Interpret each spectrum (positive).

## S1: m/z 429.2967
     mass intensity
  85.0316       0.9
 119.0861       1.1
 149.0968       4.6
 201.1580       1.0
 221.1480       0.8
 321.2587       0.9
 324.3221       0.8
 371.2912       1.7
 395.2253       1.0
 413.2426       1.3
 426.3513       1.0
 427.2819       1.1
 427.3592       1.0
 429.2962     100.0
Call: Ion formula probably C27H41O4+. A better scan would help confirm this. Observed at 7.0 min.

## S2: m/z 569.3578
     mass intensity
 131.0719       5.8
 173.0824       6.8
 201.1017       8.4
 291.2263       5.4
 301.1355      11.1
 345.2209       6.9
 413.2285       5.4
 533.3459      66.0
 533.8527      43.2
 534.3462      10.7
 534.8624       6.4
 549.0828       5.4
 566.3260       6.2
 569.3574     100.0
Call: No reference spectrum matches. No formula scored well. Observed at 7.2 min.

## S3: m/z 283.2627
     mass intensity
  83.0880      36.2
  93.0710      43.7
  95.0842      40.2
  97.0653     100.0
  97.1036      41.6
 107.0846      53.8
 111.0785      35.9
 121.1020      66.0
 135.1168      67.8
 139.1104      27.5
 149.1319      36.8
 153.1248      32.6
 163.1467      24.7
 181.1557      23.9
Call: Likely formula C18H34O2 ([M+H]+, ion C18H35O2+). Confidence 0.82. Observed at 7.2 min.
Peak formulas, by exact mass: m/z 93.0710 C7H9+ | m/z 95.0842 C7H11+ | m/z 97.0653 C6H9O+ | m/z 107.0846 C8H11+ | m/z 121.1020 C9H13+ | m/z 135.1168 C10H15+ | m/z 139.1104 C9H15O+ | m/z 149.1319 C11H17+

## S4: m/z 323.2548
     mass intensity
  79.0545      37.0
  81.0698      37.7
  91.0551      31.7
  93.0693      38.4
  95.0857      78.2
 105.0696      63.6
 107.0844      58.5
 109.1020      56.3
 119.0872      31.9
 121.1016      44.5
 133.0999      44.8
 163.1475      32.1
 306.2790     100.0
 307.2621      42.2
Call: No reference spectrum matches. No formula scored well. Small ions: 121.1016 C9H13+, 109.1020 C8H13+, 105.0696 C8H9+, 95.0857 C7H11+, 91.0551 C7H7+, 81.0698 C6H9+, 79.0545 C6H7+. Observed at 7.2 min.

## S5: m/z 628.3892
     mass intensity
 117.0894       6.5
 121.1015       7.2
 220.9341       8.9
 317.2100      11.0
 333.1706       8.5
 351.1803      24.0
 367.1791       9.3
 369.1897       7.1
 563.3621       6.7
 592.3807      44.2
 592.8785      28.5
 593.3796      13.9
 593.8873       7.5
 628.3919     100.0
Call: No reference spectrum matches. No formula scored well. Small ions: 121.1015 C9H13+. Observed at 6.9 min.

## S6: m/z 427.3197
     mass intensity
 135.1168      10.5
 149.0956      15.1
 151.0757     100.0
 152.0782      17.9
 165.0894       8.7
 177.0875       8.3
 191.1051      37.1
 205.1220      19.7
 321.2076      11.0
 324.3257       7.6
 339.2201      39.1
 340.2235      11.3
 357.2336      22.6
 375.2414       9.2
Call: Ion formula probably C28H43O3+. Class: Prenol lipids. Confidence 0.82. Observed at 7.2 min.
Possible structures for C28H42O3 [M+H]+ (probability): 0.30 13'-Hydroxy-gamma-tocotrienol, CC(=CCCC(C)=CCCC(C)=CCCC1(C)CCc2cc(O)c(C)c(C)c2O1)CO | 0.70 not listed
Peak formulas, by exact mass: m/z 135.1168 C10H15+ | m/z 149.0956 C10H13O+ | m/z 151.0757 C9H11O2+ | m/z 191.1051 C12H15O2+ | m/z 205.1220 C13H17O2+

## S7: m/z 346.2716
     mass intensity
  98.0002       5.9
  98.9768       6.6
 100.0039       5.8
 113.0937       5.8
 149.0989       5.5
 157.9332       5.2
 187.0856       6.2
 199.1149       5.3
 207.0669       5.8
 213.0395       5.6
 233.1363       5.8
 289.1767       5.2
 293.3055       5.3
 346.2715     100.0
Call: Ion formula probably C20H37NNaO2+. A better scan would help confirm this. Observed at 7.2 min.

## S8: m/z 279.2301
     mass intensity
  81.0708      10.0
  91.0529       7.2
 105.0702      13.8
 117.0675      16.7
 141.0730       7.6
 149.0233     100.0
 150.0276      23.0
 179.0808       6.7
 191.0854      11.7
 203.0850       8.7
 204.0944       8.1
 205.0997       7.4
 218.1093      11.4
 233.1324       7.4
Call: Ion formula probably C18H31O2+. A better scan would help confirm this. Much of the strong signal is not assigned to this ion. Observed at 7.1 min.

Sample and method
Organism or sample type: Mus musculus
Instrument: maXis
Study design: Fecal metabolomics of young male mice given human milk oligosaccharides or related oligosaccharides (2FL, 3SL, 6SL, GOS, pooled HMO) in drinking water. Feces were sampled before, during and after treatment to follow the metabolic effect over time.
This injection: treatment: drinking water only (control); material: feces; treatment stage: Post-treatment; method: C18 reverse phase, positive ESI LC-MS/MS; time: day after treatment: d15
Repository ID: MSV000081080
